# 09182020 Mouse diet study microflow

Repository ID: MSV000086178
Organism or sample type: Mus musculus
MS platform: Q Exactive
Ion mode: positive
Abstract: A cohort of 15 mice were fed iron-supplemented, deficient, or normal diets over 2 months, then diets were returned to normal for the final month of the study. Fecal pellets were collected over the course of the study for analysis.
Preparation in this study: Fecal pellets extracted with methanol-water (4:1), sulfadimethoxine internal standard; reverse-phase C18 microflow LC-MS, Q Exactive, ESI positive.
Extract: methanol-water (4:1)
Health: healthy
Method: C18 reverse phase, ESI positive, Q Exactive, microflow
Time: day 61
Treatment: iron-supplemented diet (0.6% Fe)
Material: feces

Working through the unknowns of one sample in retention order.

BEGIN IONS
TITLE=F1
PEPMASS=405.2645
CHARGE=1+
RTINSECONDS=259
81.0705 19 C6H9+
93.0703 19 C7H9+
95.0861 27 C7H11+
109.1016 20 C8H13+
133.1010 19
154.1227 100
172.1332 63
324.2182 25
333.2222 19 C24H29O+ loss of H8O4
342.2270 21
351.2321 60 C24H31O2+ loss of 3 H2O
369.2437 97 C24H33O3+ loss of 2 H2O
387.2545 68 C24H35O4+ loss of H2O
405.2696 42
END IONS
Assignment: Ion C24H37O5+, likely [M+H]+ of C24H36O5; structure open. Class: Steroids and steroid derivatives. Confidence 0.71.

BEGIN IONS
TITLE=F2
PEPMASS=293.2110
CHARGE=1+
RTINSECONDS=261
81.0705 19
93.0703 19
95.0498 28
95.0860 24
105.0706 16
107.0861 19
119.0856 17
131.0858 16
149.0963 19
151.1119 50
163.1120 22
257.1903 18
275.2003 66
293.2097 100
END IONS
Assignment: Precursor loses H2O to 275.2003, 2 H2O to 257.1903. Candidate ion formulas, none certain: C18H29O3+, score 0.97. Assuming C18H29O3+: main product ions: 275.2003 C18H27O2+, 257.1903 C18H25O+, 163.1120 C11H15O+, 151.1119 C10H15O+, 149.0963 C10H13O+, 131.0858 C10H11+, 119.0856 C9H11+, 107.0861 C8H11+, 105.0706 C8H9+, 95.0860 C7H11+, 95.0498 C6H7O+, 93.0703 C7H9+, 81.0705 C6H9+.

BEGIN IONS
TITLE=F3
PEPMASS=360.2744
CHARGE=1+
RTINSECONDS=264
109.1017 12 C8H13+
116.1074 46 C6H14NO+
155.1065 22 C9H15O2+
160.1333 19 C8H18NO2+
173.1173 26 C9H17O3+ loss of C10H21NO2
182.1544 15 C11H20NO+ loss of C8H18O4
184.1334 53 C10H18NO2+ loss of C9H20O3
187.1329 29 C10H19O3+ loss of C9H19NO2
226.1439 31
262.1653 16 C12H24NO5+ loss of C7H14
282.2065 36 C16H28NO3+ loss of C3H10O2
324.2173 100
342.2273 92
360.2758 43 C19H38NO5+ precursor
END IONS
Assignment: Ion C19H38NO5+, likely [M+H]+ of C19H37NO5; structure open. A better scan would help confirm this. Confidence 0.82.

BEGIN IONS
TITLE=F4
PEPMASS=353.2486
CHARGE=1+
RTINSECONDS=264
81.0703 15 C6H9+
95.0861 14 C7H11+
105.0703 9 C8H9+
131.0858 10 C10H11+
145.1014 14 C11H13+
157.1012 16 C12H13+ loss of C12H20O2
159.1167 12 C12H15+ loss of C12H18O2
211.1481 10 C16H19+ loss of C8H14O2
271.1694 14 C18H23O2+ loss of C6H10
317.1778 11
317.2190 10
335.1855 10
335.2401 13
353.2465 100 C24H33O2+ precursor
END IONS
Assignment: Ion formula C24H33O2+; adduct and structure open. A better scan would help confirm this. Confidence 0.93.

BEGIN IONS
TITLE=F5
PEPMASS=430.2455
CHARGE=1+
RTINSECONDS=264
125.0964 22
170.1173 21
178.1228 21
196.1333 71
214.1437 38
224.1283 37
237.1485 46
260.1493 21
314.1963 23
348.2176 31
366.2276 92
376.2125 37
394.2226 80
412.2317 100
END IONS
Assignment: Low-mass fragments fit 125.0964 C8H13O+.

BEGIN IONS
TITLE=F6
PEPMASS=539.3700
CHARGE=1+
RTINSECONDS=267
97.1017 2 C7H13+
119.0860 1 C9H11+
125.0967 1 C8H13O+
133.1017 1
149.0968 1 C10H13O+
165.1393 2 C10H17N2+
193.1338 13 C11H17N2O+
211.1445 15 C11H19N2O2+
289.2290 1 C18H29N2O+
307.2397 2 C18H31N2O2+
485.3392 2 C29H45N2O4+ loss of 3 H2O
503.3573 6
521.3656 11
539.3715 100 C29H51N2O7+ precursor
END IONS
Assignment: Tentative composition C29H51N2O7+. A better scan would help confirm this. Confidence 0.82.

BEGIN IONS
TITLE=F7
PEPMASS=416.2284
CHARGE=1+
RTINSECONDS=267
95.0861 13 C7H11+
99.0446 16 C5H7O2+
109.1017 11 C8H13+
137.0601 22 C8H9O2+
139.1116 14 C9H15O+
155.0706 25 C8H11O3+
167.0707 15 C9H11O3+
170.1178 48 C9H16NO2+
177.1280 11 C12H17O+
211.1325 14 C12H19O3+
219.1384 17 C14H19O2+ loss of C6H15NO6
236.1649 20 C14H22NO2+ loss of C6H12O6
237.1488 100 C14H21O3+ loss of C6H13NO5
300.1796 19
END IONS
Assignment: Tentative composition C20H34NO8+. Confidence 0.69.

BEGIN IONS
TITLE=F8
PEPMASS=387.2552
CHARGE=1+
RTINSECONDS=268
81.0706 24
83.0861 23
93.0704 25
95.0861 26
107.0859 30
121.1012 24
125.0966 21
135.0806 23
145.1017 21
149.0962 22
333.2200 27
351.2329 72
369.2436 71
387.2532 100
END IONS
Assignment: Low-mass fragments fit 149.0962 C10H13O+, 145.1017 C11H13+, 135.0806 C9H11O+, 125.0966 C8H13O+, 107.0859 C8H11+, 95.0861 C7H11+, 93.0704 C7H9+, 83.0861 C6H11+.

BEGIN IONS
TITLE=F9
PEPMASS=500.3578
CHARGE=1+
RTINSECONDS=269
81.0706 6 C6H9+
95.0860 8 C7H11+
130.1229 8 C7H16NO+
139.1121 6 C9H15O+
158.1177 5 C8H16NO2+
172.1331 8 C9H18NO2+
210.1494 5 C12H20NO2+
214.1437 15 C11H20NO3+
268.2279 5 C16H30NO2+
293.2125 5 C18H29O3+
294.2429 18 C18H32NO2+
312.2531 45
482.3503 5 C27H48NO6+ loss of H2O
500.3605 100 C27H50NO7+ precursor
END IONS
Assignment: Tentative composition C27H50NO7+. Confidence 0.54.

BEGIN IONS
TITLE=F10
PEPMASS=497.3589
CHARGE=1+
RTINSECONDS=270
81.0707 3 C6H9+
95.0862 2 C7H11+
99.0810 2 C6H11O+
151.1130 2 C10H15O+
187.1441 9 C9H19N2O2+
293.2148 4
307.2388 3 C18H31N2O2+ loss of C9H18O4
349.2860 2 C21H37N2O2+ loss of C6H12O4
361.2501 3
379.2598 2 C21H35N2O4+ loss of C6H14O2
443.3296 2
461.3395 13 C27H45N2O4+ loss of 2 H2O
479.3497 38 C27H47N2O5+ loss of H2O
497.3605 100 C27H49N2O6+ precursor
END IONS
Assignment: Tentative composition C27H49N2O6+. A better scan would help confirm this. Confidence 0.78.

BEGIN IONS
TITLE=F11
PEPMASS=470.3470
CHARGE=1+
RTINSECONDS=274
81.0705 33 C6H9+
95.0861 28 C7H11+
121.1017 18
139.1122 25 C9H15O+
163.1120 22 C11H15O+
196.1335 19 C11H18NO2+
227.1792 52 C17H23+
237.1479 28
353.2472 90
371.2585 100 C24H35O3+ loss of C2H13NO3
389.2691 82 C24H37O4+ loss of C2H11NO2
407.2810 18 C24H39O5+ loss of C2H9NO
434.2596 26
452.2680 57
END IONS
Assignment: Tentative composition C26H48NO6+. A better scan would help confirm this. Confidence 0.73.

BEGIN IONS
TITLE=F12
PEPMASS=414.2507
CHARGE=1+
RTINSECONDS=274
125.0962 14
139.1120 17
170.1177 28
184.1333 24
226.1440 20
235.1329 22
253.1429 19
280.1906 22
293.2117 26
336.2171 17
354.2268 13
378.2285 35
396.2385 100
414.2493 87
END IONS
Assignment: Low-mass fragments fit 170.1177 C9H16NO2+, 139.1120 C9H15O+, 125.0962 C8H13O+.

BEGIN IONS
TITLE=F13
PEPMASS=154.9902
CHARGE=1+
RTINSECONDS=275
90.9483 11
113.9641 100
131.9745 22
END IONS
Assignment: Likely iron adduct ion: FeC4H7N2O+. Confidence 0.86.

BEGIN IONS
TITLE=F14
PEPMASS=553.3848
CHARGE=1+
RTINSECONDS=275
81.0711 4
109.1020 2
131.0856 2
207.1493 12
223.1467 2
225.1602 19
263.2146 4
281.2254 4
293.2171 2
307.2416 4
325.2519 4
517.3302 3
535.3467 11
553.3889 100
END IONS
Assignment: Low-mass fragments fit 131.0856 C10H11+.

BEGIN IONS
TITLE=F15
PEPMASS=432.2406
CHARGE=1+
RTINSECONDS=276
81.0706 7 C6H9+
95.0860 8 C7H11+
100.0221 24 C4H6NS+
146.0271 100 C5H8NO2S+
223.1335 5 C13H19O3+
228.1053 36 C11H18NO2S+
244.1360 6
260.1312 6 C12H22NO3S+ loss of C9H16O3
276.1265 9 C12H22NO4S+ loss of C9H16O2
293.2112 55 C18H29O3+ loss of C3H9NO3S
396.2234 9
414.2322 30 C21H36NO5S+ loss of H2O
414.2862 6
432.2423 19 C21H38NO6S+ precursor
END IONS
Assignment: Ion C21H38NO6S+, likely [M+H]+ of C21H37NO6S; structure open. Confidence 0.90.
Chance of each structure for C21H37NO6S [M+H]+: 0.13 CCCCCC(O)C(C=CC(=O)CCCCCCCC(=O)O)SCC(N)C(=O)O (in silico); 0.07 CCCCCC1OC1C(CC(=O)CCCCCCCC(=O)O)SCC(N)C(=O)O (in silico); 0.80 something else

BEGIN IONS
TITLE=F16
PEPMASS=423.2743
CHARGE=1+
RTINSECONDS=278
81.0705 17 C6H9+
95.0861 19 C7H11+
105.0703 11 C8H9+
107.0860 11 C8H11+
157.1017 15 C12H13+
159.1170 11 C12H15+
225.1629 13
333.2216 21 C24H29O+ loss of H10O5
341.2467 21
351.2323 63 C24H31O2+ loss of H8O4
369.2431 100 C24H33O3+ loss of 3 H2O
387.2549 91 C24H35O4+ loss of 2 H2O
405.2635 49 C24H37O5+ loss of H2O
405.3129 80
END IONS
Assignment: Ion C24H39O6+, likely [M+H]+ of C24H38O6; structure open. Class: Steroids and steroid derivatives. Confidence 0.87.
Chance of each structure for C24H38O6 [M+H]+: 0.16 CC(CCC(=O)O)C1CCC2C3C(O)CC4CC(O)CCC4(C)C3C(=O)C(O)C12C; 0.13 CC(CCC(=O)O)C1CCC2C3C(=O)C(O)C4CC(O)CCC4(C)C3CC(O)C12C; 0.71 something else

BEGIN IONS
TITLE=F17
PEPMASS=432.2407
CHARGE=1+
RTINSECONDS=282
95.0861 6 C7H11+
97.1016 5 C7H13+
100.0221 26 C4H6NS+
125.0965 4 C8H13O+
139.1115 5 C9H15O+
146.0272 100 C5H8NO2S+
228.1054 19 C11H18NO2S+
244.1368 5 C12H22NO2S+ loss of C9H16O4
260.2011 8 C17H26NO+ loss of C4H12O5S
290.2108 5
293.2114 21 C18H29O3+ loss of C3H9NO3S
396.2207 8 C21H34NO4S+ loss of 2 H2O
414.2313 18 C21H36NO5S+ loss of H2O
432.2427 19 C21H38NO6S+ precursor
END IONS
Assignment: Ion C21H38NO6S+, likely [M+H]+ of C21H37NO6S; structure open. A better scan would help confirm this. Confidence 0.84.
Chance of each structure for C21H37NO6S [M+H]+: 0.10 CCCCCC(O)C(C=CC(=O)CCCCCCCC(=O)O)SCC(N)C(=O)O (in silico); 0.06 CCCCCC1OC1C(CC(=O)CCCCCCCC(=O)O)SCC(N)C(=O)O (in silico); 0.84 something else

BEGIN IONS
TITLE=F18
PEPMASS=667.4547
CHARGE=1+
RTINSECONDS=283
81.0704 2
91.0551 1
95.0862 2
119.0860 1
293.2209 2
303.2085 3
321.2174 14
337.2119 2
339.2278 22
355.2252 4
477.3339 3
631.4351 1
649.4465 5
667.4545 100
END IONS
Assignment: Precursor loses H2O to 649.4465. Low-mass fragments fit 119.0860 C9H11+, 95.0862 C7H11+, 81.0704 C6H9+.

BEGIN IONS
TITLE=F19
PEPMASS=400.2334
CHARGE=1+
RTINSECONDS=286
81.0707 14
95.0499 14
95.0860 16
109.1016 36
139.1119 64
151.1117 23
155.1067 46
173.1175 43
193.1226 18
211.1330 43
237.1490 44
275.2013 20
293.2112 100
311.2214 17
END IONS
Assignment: Candidate ion formulas, none certain: C20H34NO7+, score 0.84. Assuming C20H34NO7+: assigned ions: 293.2112 C18H29O3+, 275.2013 C18H27O2+, 237.1490 C14H21O3+, 211.1330 C12H19O3+, 193.1226 C12H17O2+, 173.1175 C9H17O3+, 155.1067 C9H15O2+, 151.1117 C10H15O+, 139.1119 C9H15O+, 109.1016 C8H13+, 95.0860 C7H11+, 95.0499 C6H7O+, 81.0707 C6H9+.

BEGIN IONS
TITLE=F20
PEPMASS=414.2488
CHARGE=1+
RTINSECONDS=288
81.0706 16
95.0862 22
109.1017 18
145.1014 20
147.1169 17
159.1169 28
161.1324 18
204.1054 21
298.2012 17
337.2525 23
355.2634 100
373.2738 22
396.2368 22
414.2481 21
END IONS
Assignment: Low-mass fragments fit 159.1169 C12H15+, 147.1169 C11H15+, 145.1014 C11H13+, 109.1017 C8H13+, 95.0862 C7H11+, 81.0706 C6H9+.

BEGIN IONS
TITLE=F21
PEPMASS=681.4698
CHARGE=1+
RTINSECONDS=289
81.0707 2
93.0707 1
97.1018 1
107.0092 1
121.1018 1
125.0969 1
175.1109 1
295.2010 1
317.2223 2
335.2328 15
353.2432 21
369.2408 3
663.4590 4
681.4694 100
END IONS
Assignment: Low-mass fragments fit 97.1018 C7H13+.

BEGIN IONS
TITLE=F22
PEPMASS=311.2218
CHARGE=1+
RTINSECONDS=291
81.0706 30 C6H9+
83.0861 23 C6H11+
93.0704 26 C7H9+
95.0861 35 C7H11+
99.0811 21 C6H11O+
107.0860 27 C8H11+
109.1016 34 C8H13+
121.1014 23
139.1118 35 C9H15O+ loss of C9H16O3
151.1117 26 C10H15O+ loss of C8H16O3
163.1117 24 C11H15O+ loss of C7H16O3
265.1739 27
275.2004 50 C18H27O2+ loss of 2 H2O
293.2106 100
END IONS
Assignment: Ion formula C18H31O4+; adduct and structure open. Confidence 1.00.

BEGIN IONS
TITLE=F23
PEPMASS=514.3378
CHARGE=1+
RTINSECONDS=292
81.0706 23 C6H9+
95.0860 35 C7H11+
125.0964 26 C8H13O+
139.1121 52 C9H15O+
149.0963 24 C10H13O+
151.1118 25 C10H15O+
155.1068 48 C9H15O2+
173.1172 23 C9H17O3+
193.1222 24 C12H17O2+
211.1332 52 C12H19O3+
291.1950 60
293.2112 100 C18H29O3+
308.2213 40
478.3192 31
END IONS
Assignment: Tentative composition C27H48NO8+. Confidence 0.69.

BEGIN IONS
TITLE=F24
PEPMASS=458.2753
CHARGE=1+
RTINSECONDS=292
81.0704 18 C6H9+
95.0859 20 C7H11+
99.0446 28 C5H7O2+
99.0809 21 C6H11O+
137.0600 24 C8H9O2+
139.1117 29 C9H15O+
155.0703 21 C8H11O3+
226.1437 26 C12H20NO3+
237.1487 100 C14H21O3+
268.1541 45 C14H22NO4+ loss of C9H18O4
286.1643 24
300.1830 22
417.2614 61
458.2756 19 C23H40NO8+ precursor
END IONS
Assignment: Tentative composition C23H40NO8+. A better scan would help confirm this. Confidence 0.83.

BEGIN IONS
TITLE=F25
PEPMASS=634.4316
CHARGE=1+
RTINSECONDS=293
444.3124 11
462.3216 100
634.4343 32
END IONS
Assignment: Candidate ion formulas, none certain: C36H60NO8+, score 0.72. Assuming C36H60NO8+: fragments: 462.3216 C27H44NO5+, 444.3124 C27H42NO4+.

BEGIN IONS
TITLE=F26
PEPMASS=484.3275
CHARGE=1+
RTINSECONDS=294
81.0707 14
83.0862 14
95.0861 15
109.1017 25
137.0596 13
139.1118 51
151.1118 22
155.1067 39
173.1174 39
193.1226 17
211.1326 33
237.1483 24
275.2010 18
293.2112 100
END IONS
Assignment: Low-mass fragments fit 173.1174 C9H17O3+, 155.1067 C9H15O2+, 151.1118 C10H15O+, 139.1118 C9H15O+, 109.1017 C8H13+, 95.0861 C7H11+, 83.0862 C6H11+. Candidate ion formulas, none certain: C26H46NO7+, score 0.34.

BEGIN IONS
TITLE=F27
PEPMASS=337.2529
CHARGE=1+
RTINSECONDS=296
81.0704 7 C6H9+
95.0860 7 C7H11+
133.1013 6
145.1011 7 C11H13+ loss of C13H20O
159.1169 13 C12H15+ loss of C12H18O
173.1325 7 C13H17+ loss of C11H16O
185.1322 6 C14H17+ loss of C10H16O
199.1479 7 C15H19+ loss of C9H14O
209.1321 6 C16H17+ loss of C8H16O
301.1838 9
301.2164 7
319.1931 13
319.2425 27 C24H31+ loss of H2O
337.2520 100 C24H33O+ precursor
END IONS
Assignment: Ion formula C24H33O+; adduct and structure open. A better scan would help confirm this. Confidence 0.91.
Chance of each structure for C24H36O3 [M+H-2H2O]+: 0.12 CC(CCC=O)C1CCC2C3C(=O)CC4CC(=O)CCC4(C)C3CCC12C; 0.09 CC(CCC(=O)O)C1CCC2C3C(=O)CC4CC=CCC4(C)C3CCC12C (in silico); 0.79 something else

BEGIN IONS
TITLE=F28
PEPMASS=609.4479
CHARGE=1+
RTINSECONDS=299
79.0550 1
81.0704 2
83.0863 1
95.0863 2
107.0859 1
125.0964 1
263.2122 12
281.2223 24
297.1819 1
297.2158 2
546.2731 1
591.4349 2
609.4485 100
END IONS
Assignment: Candidate ion formulas, none certain: C34H61N2O7+, score 0.73. The first would be C34H60N2O7 as [M+H]+. Assuming C34H61N2O7+: peaks explained: 297.1819 C15H25N2O4+, 281.2223 C16H29N2O2+, 263.2122 C16H27N2O+, 125.0964 C8H13O+, 107.0859 C8H11+, 95.0863 C7H11+, 83.0863 C6H11+, 81.0704 C6H9+, 79.0550 C6H7+.

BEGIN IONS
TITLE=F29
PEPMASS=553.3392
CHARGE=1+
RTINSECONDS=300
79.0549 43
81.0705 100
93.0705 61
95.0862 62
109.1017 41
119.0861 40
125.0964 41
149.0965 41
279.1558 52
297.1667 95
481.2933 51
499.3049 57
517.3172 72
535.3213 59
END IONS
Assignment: Low-mass fragments fit 149.0965 C10H13O+, 125.0964 C8H13O+, 119.0861 C9H11+, 109.1017 C8H13+, 95.0862 C7H11+, 93.0705 C7H9+, 81.0705 C6H9+, 79.0549 C6H7+.
